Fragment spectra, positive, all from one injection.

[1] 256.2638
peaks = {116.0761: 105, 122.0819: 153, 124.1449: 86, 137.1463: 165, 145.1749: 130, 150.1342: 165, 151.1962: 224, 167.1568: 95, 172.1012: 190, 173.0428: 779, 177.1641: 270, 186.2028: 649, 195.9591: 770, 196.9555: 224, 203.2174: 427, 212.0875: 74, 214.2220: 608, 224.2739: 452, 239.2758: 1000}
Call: Ion formula probably C16H34NO+. A better scan would help confirm this. Much of the strong signal is not assigned to this ion. Observed at 23.1 min.

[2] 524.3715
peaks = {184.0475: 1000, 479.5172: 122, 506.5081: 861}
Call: Ion formula C26H55NO7P+; adduct and structure open. A better scan would help confirm this. Much of the strong signal is not assigned to this ion. Observed at 23.1 min.

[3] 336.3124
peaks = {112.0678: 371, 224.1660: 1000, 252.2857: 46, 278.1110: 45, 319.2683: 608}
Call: Ion formula C19H38N5+; adduct and structure open. A better scan would help confirm this. Much of the strong signal is not assigned to this ion. Observed at 23.2 min.

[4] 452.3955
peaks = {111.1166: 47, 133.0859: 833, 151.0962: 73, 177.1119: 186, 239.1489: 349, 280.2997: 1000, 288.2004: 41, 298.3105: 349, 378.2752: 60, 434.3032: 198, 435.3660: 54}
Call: Ion formula probably C24H54NO6+. Observed at 23.2 min.

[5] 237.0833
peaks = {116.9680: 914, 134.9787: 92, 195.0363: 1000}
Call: Reads as calcium adduct ion (CaC8H21O3S+). Estimated probability 0.93. Observed at 23.3 min.

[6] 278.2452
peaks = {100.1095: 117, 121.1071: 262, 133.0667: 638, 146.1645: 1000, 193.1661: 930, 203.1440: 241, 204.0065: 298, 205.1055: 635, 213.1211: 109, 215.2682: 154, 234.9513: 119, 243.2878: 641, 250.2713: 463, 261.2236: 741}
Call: Ion formula probably C16H33NNaO+. This ion alone may not settle the call. Much of the strong signal is not assigned to this ion. Observed at 23.4 min.

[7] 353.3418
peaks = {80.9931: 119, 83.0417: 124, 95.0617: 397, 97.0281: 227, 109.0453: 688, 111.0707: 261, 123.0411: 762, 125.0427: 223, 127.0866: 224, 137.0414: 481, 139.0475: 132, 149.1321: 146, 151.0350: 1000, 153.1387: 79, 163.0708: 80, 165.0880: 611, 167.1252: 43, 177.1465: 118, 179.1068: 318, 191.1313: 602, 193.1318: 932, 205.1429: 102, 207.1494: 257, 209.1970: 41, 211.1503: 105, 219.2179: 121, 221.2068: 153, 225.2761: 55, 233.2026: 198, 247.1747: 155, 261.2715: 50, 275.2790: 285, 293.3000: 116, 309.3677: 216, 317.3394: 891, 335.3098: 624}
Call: Ion formula C23H45O2+; adduct and structure open. A better scan would help confirm this. Much of the strong signal is not assigned to this ion. Observed at 23.5 min.

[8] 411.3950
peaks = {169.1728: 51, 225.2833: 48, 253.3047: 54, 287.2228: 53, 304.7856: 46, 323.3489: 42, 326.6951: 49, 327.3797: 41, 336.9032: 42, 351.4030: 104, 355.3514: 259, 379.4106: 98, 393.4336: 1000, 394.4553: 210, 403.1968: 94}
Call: Ion formula probably C25H51N2O2+. A better scan would help confirm this. Much of the strong signal is not assigned to this ion. Observed at 23.6 min.

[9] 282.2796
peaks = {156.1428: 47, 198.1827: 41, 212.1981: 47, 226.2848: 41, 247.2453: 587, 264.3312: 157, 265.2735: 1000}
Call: Ion formula probably C18H36NO+. Much of the strong signal is not assigned to this ion. Observed at 23.6 min.

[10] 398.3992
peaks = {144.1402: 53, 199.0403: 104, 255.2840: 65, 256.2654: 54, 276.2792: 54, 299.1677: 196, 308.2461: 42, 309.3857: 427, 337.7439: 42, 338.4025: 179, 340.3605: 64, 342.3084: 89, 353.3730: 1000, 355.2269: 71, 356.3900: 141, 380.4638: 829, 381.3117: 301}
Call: Ion formula probably C25H52NO2+. Much of the strong signal is not assigned to this ion. Observed at 23.7 min.

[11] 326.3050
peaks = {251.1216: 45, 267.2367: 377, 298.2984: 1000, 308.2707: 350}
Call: Ion formula C20H40NO2+; adduct and structure open. A better scan would help confirm this. Much of the strong signal is not assigned to this ion. Observed at 23.8 min.

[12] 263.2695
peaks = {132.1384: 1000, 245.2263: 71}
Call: Ion formula probably C14H35N2O2+. Estimated probability 0.74. Observed at 23.8 min.
Assigned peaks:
- 132.1384 C7H18NO+

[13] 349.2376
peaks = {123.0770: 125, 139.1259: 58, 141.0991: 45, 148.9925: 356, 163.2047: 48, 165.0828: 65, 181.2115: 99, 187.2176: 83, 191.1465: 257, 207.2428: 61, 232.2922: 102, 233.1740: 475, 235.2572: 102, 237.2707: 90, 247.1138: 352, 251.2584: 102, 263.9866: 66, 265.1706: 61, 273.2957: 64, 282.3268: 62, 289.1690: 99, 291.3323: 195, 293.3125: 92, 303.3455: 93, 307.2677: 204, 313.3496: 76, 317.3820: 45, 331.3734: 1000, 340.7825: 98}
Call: Ion formula probably C21H33O4+. Much of the strong signal is not assigned to this ion. Observed at 23.9 min.

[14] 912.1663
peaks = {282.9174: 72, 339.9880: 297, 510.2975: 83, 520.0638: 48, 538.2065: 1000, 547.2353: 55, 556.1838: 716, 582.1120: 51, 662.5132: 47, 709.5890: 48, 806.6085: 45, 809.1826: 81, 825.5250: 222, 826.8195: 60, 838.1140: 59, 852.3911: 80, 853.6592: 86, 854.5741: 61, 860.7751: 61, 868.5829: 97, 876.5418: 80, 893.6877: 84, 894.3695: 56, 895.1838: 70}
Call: Tentatively 3-Hydroxy-3-methylglutaryl-CoA, CC(O)(CC(=O)O)CC(=O)SCCNC(=O)CCNC(=O)C(O)C(C)(C)COP(=O)(O)OP(=O)(O)OCC1OC(n2cnc3c(N)ncnc32)C(O)C1OP(=O)(O)O (C27H44N7O20P3S, [M+H]+). Class: Fatty Acyls. Estimated probability 0.58. Observed at 24.0 min.
Assigned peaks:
- 510.2975 C23H41N7O4P+
- 838.1140 C25H39N5O19P3S+ (C2H6N2O lost)
Ranked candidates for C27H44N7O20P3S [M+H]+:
- 3-Hydroxy-3-methylglutaryl-CoA, CC(O)(CC(=O)O)CC(=O)SCCNC(=O)CCNC(=O)C(O)C(C)(C)COP(=O)(O)OP(=O)(O)OCC1OC(n2cnc3c(N)ncnc32)C(O)C1OP(=O)(O)O (0.58)
- 3-Hydroxyadipyl-CoA, CC(C)(COP(=O)(O)OP(=O)(O)OCC1OC(n2cnc3c(N)ncnc32)C(O)C1OP(=O)(O)O)C(O)C(=O)NCCC(=O)NCCSC(=O)CC(O)CCC(=O)O (0.07)
- other (0.35)

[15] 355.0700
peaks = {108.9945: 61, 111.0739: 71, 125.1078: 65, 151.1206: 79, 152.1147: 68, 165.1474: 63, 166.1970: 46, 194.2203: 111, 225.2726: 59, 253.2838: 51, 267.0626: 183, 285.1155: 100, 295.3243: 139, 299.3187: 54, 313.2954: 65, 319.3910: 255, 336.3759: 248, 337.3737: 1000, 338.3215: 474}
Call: Reads as siloxane background ion. A better scan would help confirm this. Estimated probability 0.93. Observed at 24.0 min.

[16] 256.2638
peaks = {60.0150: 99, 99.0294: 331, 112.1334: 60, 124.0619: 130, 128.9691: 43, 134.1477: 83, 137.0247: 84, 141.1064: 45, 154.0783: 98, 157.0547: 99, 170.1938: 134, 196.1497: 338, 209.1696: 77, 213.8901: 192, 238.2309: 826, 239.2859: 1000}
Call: Ion formula probably C16H34NO+. Much of the strong signal is not assigned to this ion. Observed at 24.2 min.

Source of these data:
Source: Homo sapiens
Instrument: LTQ Orbitrap Velos
Preparation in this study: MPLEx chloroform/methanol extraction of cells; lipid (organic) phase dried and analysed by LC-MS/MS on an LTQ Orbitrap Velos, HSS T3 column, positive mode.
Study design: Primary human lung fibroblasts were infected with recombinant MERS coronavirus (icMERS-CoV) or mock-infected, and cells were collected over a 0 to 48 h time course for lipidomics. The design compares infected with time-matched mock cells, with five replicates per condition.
Sample: method: lipidomics LC-MS/MS, positive mode, HSS T3, LTQ Orbitrap Velos; material: primary lung fibroblasts; treatment: icMERS-CoV infection; time: 0 h
Study: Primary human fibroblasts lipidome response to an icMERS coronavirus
